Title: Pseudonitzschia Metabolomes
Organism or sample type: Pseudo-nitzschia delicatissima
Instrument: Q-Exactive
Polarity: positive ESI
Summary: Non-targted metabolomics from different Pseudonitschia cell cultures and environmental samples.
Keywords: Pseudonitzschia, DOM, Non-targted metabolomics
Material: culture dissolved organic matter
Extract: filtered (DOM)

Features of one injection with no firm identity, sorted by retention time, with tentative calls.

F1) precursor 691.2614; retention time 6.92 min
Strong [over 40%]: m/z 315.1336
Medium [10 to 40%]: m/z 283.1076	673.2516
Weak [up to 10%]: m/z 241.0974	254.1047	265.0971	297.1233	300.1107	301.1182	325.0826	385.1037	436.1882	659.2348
Ion formula probably C35H39N4O11+.
Assigned peaks: 673.2516 C35H37N4O10+ (loss of H2O); 659.2348 C34H35N4O10+ (loss of CH4O); 385.1037 C19H17N2O7+; 315.1336 C17H19N2O4+; 301.1182 C16H17N2O4+; 297.1233 C17H17N2O3+; 283.1076 C16H15N2O3+; 241.0974 C14H13N2O2+

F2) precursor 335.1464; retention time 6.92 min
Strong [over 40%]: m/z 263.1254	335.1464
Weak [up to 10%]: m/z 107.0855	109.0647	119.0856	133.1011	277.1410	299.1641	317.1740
Ion C16H24NaO6+, likely [M+Na]+ of C16H24O6; structure open.
Assigned peaks: 335.1464 precursor; 277.1410 C14H22NaO4+ (loss of C2H2O2); 263.1254 C13H20NaO4+ (loss of C3H4O2)

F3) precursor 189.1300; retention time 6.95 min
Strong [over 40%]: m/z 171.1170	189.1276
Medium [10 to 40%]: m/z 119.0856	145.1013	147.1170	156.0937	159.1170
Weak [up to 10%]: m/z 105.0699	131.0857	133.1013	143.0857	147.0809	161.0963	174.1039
Ion C13H17O+, likely [M+H]+ of C13H16O; structure open.
Assigned peaks: 189.1276 precursor; 171.1170 C13H15+ (loss of H2O); 161.0963 C11H13O+ (loss of C2H4); 159.1170 C12H15+ (loss of CH2O); 156.0937 C12H12+•; 147.1170 C11H15+ (loss of C2H2O); 147.0809 C10H11O+ (loss of C3H6); 145.1013 C11H13+ (loss of C2H4O); 143.0857 C11H11+ (loss of C2H6O); 133.1013 C10H13+ (loss of C3H4O); 131.0857 C10H11+ (loss of C3H6O); 119.0856 C9H11+ (loss of C4H6O); 105.0699 C8H9+ (loss of C5H8O)
